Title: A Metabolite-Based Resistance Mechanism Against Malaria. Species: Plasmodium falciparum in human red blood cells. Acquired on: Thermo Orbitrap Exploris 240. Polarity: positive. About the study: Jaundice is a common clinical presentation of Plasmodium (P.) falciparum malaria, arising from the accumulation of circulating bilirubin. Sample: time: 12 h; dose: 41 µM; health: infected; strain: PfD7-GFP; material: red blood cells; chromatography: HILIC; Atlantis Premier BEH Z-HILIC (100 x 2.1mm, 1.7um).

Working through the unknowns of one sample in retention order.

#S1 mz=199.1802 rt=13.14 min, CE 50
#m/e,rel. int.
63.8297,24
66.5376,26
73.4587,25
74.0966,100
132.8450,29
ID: Ion formula C11H23N2O+; adduct and structure open. This scan alone may not settle the call. Some main peaks are unassigned, so the spectrum may be mixed.

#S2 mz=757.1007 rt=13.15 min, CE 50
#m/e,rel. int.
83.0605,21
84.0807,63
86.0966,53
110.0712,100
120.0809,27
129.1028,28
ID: Fragments with one fitting formula: 120.0809 C8H10N+, 110.0712 C5H8N3+, 86.0966 C5H12N+, 84.0807 C5H10N+, 83.0605 C4H7N2+. Commonly read as 120.0809 (phenylalanine immonium), 110.0712 (histidine immonium), 86.0966 (leucine or isoleucine immonium), though other structures fit. No formula scored well. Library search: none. The spectrum may be mixed.

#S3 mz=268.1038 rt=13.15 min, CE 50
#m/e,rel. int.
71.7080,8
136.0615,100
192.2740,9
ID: Ion formula C10H14N5O4+; adduct and structure open. This scan alone may not settle the call. (p = 0.97).
Candidates for C10H13N5O4 [M+H]+, with the chance of each: 2-(hydroxymethyl)-5-(2-imino-1H-purin-9-yl)oxolane-3,4-diol, N=c1nc2c(c[nH]1)ncn2C1OC(CO)C(O)C1O, p=0.06; Adenosine, Nc1ncnc2c1ncn2C1OC(CO)C(O)C1O, p=0.04; 2-(6-aminopurin-9-yl)-5-methoxyoxolane-3,4-diol, COC1OC(n2cnc3c(N)ncnc32)C(O)C1O, p=0.04; Nc1nncc2c1ncn2C1OC(CO)C(O)C1O, p=0.03; other, p=0.83
Peak assignments: 136.0615 C5H6N5+

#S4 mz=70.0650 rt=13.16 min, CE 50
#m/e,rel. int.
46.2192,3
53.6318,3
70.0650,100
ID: Tentative composition C4H8N+. This scan alone may not settle the call.

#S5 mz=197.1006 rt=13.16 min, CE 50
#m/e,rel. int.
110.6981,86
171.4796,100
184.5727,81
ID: Ion formula C6H14N4NaO2+; adduct and structure open. This scan alone may not settle the call. Some main peaks are unassigned, so the spectrum may be mixed.

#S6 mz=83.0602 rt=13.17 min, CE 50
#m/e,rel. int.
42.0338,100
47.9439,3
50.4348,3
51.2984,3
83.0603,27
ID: Ion formula C4H7N2+; adduct and structure open. This scan alone may not settle the call. (p = 0.98).
Peak assignments: 83.0603 precursor; 42.0338 C2H4N+ (C2H3N lost)

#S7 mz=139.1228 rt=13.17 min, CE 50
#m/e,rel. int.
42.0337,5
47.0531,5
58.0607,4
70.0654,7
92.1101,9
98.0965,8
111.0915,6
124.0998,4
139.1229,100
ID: Ion formula C8H15N2+; adduct and structure open. (p = 1.00).
Peak assignments: 139.1229 precursor; 111.0915 C6H11N2+ (C2H4 lost); 98.0965 C6H12N+ (C2H3N lost); 70.0654 C4H8N+ (C4H7N lost); 42.0337 C2H4N+ (C6H11N lost)

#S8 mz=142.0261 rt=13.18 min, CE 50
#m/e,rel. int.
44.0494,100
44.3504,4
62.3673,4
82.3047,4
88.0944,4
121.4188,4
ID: Ion formula C2H9NO4P+; adduct and structure open. This scan alone may not settle the call. (p = 0.98).
Candidates for C2H8NO4P [M+H]+, with the chance of each: Ethanolamine phosphate, NCCOP(=O)(O)O, p=0.14; other, p=0.86
Peak assignments: 44.0494 C2H6N+ (H3PO4 lost)
